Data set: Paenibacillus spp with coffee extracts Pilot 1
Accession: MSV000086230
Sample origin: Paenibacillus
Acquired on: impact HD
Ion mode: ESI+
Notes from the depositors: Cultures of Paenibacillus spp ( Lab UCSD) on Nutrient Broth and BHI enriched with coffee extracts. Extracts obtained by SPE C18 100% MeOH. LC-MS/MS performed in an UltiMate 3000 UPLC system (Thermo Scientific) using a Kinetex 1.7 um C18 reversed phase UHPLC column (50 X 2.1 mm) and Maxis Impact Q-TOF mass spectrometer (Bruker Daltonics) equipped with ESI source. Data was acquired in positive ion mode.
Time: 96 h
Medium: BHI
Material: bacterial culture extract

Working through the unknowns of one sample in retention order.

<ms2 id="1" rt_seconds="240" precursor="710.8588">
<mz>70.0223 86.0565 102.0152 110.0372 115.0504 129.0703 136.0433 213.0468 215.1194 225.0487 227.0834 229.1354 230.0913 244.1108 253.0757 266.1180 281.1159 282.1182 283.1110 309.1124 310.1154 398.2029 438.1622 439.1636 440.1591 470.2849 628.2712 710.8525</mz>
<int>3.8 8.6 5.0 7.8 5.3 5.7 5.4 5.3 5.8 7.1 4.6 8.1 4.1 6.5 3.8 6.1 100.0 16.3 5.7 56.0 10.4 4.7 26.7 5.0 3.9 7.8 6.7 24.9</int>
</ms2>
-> Fragments with one fitting formula: 129.0703 C10H9+, 115.0504 C4H7N2O2+.

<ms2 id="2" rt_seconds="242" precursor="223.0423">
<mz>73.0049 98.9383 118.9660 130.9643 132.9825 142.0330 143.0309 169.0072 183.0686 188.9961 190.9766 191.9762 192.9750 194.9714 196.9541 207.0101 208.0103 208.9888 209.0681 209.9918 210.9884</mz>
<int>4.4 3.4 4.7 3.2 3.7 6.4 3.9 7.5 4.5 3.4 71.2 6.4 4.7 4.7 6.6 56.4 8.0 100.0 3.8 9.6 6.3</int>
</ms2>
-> Reads as inorganic or metal-containing ion. A better scan would help confirm this. (p = 0.70)

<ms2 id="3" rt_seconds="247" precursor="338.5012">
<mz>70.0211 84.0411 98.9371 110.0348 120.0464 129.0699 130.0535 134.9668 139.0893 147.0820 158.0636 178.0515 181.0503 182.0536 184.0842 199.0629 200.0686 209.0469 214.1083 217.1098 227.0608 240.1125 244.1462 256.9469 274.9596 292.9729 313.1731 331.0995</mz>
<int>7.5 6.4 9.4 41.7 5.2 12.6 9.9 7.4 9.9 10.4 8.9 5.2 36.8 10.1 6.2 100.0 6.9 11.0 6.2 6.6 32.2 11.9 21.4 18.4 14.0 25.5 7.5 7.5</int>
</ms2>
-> Fragments with one fitting formula: 129.0699 C10H9+, 110.0348 C4H4N3O+.

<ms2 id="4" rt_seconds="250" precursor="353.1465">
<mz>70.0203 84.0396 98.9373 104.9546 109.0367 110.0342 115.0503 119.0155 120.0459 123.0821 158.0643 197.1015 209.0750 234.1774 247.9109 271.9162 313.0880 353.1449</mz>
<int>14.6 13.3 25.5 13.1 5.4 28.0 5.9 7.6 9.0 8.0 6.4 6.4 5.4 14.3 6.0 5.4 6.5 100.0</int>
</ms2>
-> Fragments with one fitting formula: 115.0503 C4H7N2O2+, 110.0342 C4H4N3O+.

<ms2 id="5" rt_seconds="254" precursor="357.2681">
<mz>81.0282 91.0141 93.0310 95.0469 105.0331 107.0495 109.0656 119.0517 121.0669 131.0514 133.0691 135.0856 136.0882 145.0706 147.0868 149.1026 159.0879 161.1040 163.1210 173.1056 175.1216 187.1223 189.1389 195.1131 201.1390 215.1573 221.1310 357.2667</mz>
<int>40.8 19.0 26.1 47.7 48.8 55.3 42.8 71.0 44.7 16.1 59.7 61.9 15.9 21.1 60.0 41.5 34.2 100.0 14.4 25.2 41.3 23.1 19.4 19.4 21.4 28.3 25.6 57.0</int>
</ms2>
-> Fragments with one fitting formula: 109.0656 C7H9O+, 107.0495 C7H7O+.

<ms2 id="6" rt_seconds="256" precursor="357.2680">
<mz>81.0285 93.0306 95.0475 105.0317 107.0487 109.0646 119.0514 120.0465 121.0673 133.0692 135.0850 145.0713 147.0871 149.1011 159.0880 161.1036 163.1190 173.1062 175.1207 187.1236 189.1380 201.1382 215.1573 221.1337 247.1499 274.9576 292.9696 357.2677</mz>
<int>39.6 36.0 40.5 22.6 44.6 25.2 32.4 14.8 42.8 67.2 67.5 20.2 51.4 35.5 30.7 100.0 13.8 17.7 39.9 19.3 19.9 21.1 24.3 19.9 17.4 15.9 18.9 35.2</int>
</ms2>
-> Unknown.

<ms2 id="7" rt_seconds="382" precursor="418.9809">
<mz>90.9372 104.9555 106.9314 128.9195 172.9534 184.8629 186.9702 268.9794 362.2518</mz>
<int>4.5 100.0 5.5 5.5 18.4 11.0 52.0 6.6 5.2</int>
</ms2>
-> Reads as inorganic or metal-containing ion. (p = 0.80)

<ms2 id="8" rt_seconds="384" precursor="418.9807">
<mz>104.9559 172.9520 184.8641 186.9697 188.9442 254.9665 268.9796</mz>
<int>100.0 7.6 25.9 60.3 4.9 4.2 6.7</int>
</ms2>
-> Reads as inorganic or metal-containing ion. (p = 0.80)

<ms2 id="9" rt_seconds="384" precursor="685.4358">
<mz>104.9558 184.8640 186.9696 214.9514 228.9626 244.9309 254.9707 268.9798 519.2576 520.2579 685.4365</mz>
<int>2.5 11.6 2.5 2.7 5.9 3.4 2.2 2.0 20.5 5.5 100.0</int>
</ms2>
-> Tentative composition C42H63NaO4P+. This ion alone may not settle the call.

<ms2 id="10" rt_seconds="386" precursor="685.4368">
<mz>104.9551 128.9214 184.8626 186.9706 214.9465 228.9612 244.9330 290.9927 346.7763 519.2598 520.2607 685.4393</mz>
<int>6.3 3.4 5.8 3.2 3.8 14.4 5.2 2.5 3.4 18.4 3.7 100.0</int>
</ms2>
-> Ion formula C42H63NaO4P+; adduct and structure open. This ion alone may not settle the call.

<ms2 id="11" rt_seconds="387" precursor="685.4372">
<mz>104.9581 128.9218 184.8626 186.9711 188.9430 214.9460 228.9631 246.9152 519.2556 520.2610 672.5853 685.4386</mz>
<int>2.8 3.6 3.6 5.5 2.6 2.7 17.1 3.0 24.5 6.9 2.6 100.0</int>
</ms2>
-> Ion formula C42H63NaO4P+; adduct and structure open. This ion alone may not settle the call.

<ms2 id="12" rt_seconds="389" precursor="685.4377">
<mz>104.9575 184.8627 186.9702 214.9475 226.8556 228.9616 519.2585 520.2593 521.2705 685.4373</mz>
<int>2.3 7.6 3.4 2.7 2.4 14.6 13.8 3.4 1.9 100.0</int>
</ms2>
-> Ion formula C42H63NaO4P+; adduct and structure open. This ion alone may not settle the call.

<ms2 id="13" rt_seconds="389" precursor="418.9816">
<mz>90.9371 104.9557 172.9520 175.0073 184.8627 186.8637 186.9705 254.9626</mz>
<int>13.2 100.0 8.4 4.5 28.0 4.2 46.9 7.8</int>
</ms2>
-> Reads as inorganic or metal-containing ion. (p = 0.80)

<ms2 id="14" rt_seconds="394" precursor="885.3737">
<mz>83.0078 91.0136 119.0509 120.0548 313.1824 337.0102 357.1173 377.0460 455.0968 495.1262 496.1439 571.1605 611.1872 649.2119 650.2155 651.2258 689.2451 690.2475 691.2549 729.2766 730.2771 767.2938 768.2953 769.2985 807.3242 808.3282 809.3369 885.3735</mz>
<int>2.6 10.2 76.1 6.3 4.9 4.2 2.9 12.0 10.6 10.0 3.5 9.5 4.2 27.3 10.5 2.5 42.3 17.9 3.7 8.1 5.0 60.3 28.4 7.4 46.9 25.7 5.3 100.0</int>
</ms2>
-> Tentative composition C42H61O20+. This ion alone may not settle the call.

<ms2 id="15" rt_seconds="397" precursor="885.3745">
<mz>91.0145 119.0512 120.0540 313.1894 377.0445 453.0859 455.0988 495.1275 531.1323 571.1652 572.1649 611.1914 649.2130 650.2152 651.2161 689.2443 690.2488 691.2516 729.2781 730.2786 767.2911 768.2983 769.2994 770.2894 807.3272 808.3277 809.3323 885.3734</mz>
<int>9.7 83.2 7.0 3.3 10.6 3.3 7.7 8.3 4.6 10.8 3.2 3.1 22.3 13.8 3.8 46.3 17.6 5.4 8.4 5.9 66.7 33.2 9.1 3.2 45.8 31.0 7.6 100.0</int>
<ion>"" "" "" "" "" "" "C23H19O10+" "" "C22H27O15+" "C25H31O15+" "" "" "C31H37O15+" "" "" "" "" "" "C30H49O20+" "" "C40H47O15+" "C40H48O15+•" "" "" "C36H55O20+ (C6H6 lost)" "" "" "precursor"</ion>
</ms2>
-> Tentative composition C42H61O20+. This ion alone may not settle the call. (p = 0.65)

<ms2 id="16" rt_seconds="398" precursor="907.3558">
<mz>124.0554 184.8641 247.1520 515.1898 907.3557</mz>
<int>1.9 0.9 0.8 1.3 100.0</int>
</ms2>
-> Tentative composition C42H60NaO20+. A better scan would help confirm this.

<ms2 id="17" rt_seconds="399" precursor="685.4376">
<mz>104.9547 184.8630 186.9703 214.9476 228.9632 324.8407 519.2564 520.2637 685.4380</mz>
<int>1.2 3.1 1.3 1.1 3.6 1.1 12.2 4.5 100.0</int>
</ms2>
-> Tentative composition C42H63NaO4P+. This ion alone may not settle the call.

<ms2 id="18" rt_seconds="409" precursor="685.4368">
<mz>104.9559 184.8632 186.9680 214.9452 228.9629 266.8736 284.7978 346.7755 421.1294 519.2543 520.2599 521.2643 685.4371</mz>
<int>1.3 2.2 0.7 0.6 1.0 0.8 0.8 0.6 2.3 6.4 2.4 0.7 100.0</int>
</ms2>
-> Tentative composition C42H63NaO4P+. This ion alone may not settle the call.

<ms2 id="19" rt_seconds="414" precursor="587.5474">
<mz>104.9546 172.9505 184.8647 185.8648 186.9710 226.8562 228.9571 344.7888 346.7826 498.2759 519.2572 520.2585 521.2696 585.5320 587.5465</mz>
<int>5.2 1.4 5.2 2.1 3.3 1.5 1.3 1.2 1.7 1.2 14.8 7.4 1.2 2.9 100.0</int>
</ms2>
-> Reads as inorganic or metal-containing ion. A better scan would help confirm this. (p = 0.78)
